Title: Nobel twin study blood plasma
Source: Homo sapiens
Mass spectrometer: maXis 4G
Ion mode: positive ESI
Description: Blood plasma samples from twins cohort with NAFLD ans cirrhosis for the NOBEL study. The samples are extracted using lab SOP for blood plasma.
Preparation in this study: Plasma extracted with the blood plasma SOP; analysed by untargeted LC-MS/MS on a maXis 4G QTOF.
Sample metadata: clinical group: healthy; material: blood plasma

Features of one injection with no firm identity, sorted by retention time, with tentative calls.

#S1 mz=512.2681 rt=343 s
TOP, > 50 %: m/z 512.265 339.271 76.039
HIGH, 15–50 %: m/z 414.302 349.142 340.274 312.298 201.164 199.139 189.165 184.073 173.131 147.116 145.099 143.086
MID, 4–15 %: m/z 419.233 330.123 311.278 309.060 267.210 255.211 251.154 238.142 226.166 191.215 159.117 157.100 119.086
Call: By mass alone: 143.086 C11H11+, 76.039 C2H6NO2+. No formula scored well. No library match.

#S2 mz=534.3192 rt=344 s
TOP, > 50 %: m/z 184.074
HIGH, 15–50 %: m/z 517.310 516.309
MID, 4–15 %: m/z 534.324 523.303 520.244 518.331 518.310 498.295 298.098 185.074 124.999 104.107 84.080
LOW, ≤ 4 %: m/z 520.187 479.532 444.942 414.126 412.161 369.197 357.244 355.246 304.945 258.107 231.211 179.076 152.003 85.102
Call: A weak lead: PC 18:2, C26H48NO8P, [M+H]+. This scan alone may not settle the call. (p = 0.54).
Peak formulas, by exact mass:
84.080 = C5H10N+
104.107 = C5H14NO+
124.999 = C2H6O4P+
184.074 = C5H15NO4P+
516.309 = C26H47NO7P+ (loss of H2O)
534.324 = precursor

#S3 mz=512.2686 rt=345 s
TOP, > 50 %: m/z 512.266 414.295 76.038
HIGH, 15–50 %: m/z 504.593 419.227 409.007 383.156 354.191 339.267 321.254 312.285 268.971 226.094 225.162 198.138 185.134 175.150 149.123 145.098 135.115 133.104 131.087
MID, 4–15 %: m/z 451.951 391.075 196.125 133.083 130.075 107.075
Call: Tentative composition C26H42NO7S+. This scan alone may not settle the call.

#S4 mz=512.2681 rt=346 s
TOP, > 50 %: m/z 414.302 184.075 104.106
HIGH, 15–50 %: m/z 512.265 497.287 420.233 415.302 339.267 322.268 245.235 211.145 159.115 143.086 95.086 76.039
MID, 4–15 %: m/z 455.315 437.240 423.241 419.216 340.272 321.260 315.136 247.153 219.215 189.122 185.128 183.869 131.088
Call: By mass alone: 76.039 C2H6NO2+. No formula scored well. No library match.

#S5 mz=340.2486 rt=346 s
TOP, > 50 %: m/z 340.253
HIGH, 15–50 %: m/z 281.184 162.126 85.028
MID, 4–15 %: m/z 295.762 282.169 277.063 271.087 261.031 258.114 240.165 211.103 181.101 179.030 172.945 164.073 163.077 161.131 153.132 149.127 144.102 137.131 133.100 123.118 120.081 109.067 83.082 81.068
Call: By mass alone: 144.102 C7H14NO2+, 120.081 C8H10N+. No formula scored well. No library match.

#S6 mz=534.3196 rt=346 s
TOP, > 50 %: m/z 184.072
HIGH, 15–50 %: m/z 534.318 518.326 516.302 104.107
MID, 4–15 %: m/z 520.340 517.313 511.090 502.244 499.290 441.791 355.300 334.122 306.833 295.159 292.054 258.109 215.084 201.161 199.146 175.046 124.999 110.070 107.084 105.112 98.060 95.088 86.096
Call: A weak lead: PC 18:2, C26H48NO8P, [M+H]+. (p = 0.58).
Peak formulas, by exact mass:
86.096 = C5H12N+
98.060 = C5H8NO+
104.107 = C5H14NO+
124.999 = C2H6O4P+
184.072 = C5H15NO4P+
215.084 = C10H16O3P+
355.300 = C25H39O+
534.318 = precursor

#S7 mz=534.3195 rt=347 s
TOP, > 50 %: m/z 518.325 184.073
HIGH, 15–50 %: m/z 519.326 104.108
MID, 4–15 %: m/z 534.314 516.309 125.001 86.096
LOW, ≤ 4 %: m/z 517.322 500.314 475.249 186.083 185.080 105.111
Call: A weak lead: PC 18:2, C26H48NO8P, [M+H]+. (p = 0.61).
Peak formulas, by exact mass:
86.096 = C5H12N+
104.108 = C5H14NO+
125.001 = C2H6O4P+
184.073 = C5H15NO4P+
516.309 = C26H47NO7P+ (loss of H2O)
534.314 = precursor

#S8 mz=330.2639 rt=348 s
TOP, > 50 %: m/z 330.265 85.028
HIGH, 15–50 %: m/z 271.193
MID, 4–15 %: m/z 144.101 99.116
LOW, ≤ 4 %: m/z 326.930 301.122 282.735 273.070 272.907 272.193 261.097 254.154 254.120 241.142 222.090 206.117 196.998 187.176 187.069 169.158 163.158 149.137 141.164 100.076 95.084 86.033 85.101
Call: The ion is C18H36NO4+. This scan alone may not settle the call. (p = 0.97).
Peak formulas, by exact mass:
85.028 = C4H5O2+
85.101 = C6H13+
99.116 = C7H15+
141.164 = C10H21+
144.101 = C7H14NO2+
330.265 = precursor

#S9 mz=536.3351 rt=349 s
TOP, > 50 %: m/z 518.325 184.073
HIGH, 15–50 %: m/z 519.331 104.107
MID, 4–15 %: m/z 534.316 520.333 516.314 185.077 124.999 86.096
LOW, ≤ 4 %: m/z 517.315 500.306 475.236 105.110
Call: Ion C26H51NO8P+, likely [M+H]+ of C26H50NO8P; structure open. Likely class: Glycerophospholipids. (p = 0.81).
Peak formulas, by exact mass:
86.096 = C5H12N+
104.107 = C5H14NO+
124.999 = C2H6O4P+
184.073 = C5H15NO4P+
518.325 = C26H49NO7P+ (loss of H2O)

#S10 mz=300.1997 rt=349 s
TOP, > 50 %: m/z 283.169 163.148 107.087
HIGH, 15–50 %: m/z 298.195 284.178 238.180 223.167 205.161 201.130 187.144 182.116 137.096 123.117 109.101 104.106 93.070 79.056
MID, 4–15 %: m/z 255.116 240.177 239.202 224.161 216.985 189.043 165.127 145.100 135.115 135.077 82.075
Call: Tentative composition C16H30NO2S+. This scan alone may not settle the call.

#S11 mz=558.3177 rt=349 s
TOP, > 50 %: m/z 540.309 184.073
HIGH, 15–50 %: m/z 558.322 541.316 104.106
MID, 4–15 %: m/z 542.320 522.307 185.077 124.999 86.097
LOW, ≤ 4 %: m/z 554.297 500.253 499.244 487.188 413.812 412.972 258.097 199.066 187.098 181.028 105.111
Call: Ion C28H49NO8P+, likely [M+H]+ of C28H48NO8P; structure open. Likely class: Glycerophospholipids. (p = 0.89).
Peak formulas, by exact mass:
86.097 = C5H12N+
104.106 = C5H14NO+
124.999 = C2H6O4P+
184.073 = C5H15NO4P+
540.309 = C28H47NO7P+ (loss of H2O)
541.316 = C28H48NO7P+•

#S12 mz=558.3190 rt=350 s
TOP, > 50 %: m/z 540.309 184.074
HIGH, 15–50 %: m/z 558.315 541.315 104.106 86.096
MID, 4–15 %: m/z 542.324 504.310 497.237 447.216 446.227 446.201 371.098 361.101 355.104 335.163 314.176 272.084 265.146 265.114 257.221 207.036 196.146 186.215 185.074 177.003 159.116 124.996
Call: Ion C28H49NO8P+, likely [M+H]+ of C28H48NO8P; structure open. Likely class: Glycerophospholipids. (p = 0.86).
Peak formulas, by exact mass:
86.096 = C5H12N+
159.116 = C12H15+
184.074 = C5H15NO4P+
335.163 = C15H28O6P+
540.309 = C28H47NO7P+ (loss of H2O)
558.315 = precursor

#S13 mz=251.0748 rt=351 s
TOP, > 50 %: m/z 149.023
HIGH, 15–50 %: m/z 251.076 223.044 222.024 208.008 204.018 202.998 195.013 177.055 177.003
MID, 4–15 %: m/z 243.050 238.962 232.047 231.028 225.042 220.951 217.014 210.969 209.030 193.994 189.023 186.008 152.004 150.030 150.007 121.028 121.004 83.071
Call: Neutral losses: C2H4 to 223.044, C4H8 to 195.013. No formula scored well. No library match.

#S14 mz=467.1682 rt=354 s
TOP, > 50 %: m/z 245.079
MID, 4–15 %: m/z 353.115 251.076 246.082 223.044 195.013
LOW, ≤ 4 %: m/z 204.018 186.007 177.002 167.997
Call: Reads as metal adduct ion. (p = 0.59)

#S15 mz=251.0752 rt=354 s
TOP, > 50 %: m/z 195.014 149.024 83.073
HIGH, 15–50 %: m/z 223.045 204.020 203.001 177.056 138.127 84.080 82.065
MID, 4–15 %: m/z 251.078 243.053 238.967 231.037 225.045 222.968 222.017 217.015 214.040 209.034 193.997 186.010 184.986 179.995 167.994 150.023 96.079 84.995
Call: No formula scored well. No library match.
